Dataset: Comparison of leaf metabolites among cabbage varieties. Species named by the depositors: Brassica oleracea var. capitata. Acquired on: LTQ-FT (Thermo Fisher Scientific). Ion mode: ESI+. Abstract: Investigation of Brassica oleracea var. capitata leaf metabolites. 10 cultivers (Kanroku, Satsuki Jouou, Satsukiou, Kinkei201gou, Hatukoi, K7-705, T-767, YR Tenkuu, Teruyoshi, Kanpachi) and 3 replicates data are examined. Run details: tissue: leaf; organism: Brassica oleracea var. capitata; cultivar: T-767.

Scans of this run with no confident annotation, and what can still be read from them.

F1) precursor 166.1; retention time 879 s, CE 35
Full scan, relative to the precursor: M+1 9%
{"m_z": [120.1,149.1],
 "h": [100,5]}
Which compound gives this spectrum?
Ion formula probably C9H12NO2+. This scan alone may not settle the call.

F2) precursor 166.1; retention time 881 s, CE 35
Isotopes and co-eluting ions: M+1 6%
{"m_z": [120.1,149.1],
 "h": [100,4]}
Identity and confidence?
Ion formula probably C9H12NO2+. This scan alone may not settle the call.

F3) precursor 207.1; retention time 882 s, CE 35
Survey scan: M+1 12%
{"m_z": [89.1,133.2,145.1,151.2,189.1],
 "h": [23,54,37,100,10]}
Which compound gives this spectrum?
Ion formula probably C11H15N2O2+. This ion alone may not settle the call.

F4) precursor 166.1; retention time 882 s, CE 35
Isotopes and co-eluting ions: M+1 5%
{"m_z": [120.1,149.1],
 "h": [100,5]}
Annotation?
Ion formula probably C9H12NO2+. This scan alone may not settle the call.

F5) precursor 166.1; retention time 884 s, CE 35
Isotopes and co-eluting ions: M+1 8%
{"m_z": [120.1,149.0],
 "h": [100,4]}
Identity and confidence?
Ion formula probably C9H12NO2+.

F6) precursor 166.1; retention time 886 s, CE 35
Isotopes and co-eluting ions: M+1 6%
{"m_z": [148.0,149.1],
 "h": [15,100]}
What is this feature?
Ion formula probably C9H12NO2+. This scan alone may not settle the call.

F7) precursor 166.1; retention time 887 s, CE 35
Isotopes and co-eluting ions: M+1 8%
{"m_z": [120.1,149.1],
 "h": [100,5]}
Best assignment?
Ion formula C9H12NO2+; adduct and structure open. This scan alone may not settle the call.

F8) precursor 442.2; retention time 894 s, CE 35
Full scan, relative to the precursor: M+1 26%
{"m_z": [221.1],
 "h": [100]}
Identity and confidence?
Likely siloxane background ion. This scan alone may not settle the call.

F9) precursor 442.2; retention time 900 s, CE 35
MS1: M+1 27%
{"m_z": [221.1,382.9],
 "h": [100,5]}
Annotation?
Likely siloxane background ion. This scan alone may not settle the call.

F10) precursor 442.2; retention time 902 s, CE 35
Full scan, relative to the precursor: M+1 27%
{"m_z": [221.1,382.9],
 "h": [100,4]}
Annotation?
Likely siloxane background ion.

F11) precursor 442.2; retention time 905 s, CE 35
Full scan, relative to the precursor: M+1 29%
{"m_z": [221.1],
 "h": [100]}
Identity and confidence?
Likely siloxane background ion. This scan alone may not settle the call.

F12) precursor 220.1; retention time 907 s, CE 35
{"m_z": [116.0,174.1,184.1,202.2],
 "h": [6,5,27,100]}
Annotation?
Ion formula C9H18NO5+; adduct and structure open. This scan alone may not settle the call.

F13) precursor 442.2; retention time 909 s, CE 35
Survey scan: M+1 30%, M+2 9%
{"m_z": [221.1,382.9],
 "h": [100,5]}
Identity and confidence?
Likely siloxane background ion. This scan alone may not settle the call.

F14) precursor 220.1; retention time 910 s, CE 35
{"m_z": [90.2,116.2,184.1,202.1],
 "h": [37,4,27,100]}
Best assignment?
Ion formula C9H18NO5+; adduct and structure open. This scan alone may not settle the call.

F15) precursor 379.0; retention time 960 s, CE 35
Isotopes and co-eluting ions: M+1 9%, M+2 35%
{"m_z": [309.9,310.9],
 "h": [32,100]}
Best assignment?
Likely inorganic or metal-containing ion. This scan alone may not settle the call.

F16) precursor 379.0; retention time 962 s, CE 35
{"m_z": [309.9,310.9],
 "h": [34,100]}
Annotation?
Likely inorganic or metal-containing ion. This scan alone may not settle the call.

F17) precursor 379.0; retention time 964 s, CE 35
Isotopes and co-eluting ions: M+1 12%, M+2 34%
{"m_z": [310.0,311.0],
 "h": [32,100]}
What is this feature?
Likely inorganic or metal-containing ion. This scan alone may not settle the call.

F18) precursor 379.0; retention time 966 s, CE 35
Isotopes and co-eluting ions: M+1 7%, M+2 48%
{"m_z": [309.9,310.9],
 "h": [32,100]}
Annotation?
Likely inorganic or metal-containing ion. This scan alone may not settle the call.

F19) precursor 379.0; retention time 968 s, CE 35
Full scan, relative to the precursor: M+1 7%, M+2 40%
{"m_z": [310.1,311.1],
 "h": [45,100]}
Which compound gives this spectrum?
Likely inorganic or metal-containing ion. This scan alone may not settle the call.
